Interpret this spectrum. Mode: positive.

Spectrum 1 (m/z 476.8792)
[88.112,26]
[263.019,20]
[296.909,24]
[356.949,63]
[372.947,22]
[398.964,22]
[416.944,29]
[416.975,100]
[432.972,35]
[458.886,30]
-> Likely inorganic or metal-containing ion. Estimated probability 0.65. tR 16.1 min.

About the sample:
Organism or sample type: Mus musculus
Genotype: db/db
Health: diabetic
Material: retina
Enos background: +/+
Dataset: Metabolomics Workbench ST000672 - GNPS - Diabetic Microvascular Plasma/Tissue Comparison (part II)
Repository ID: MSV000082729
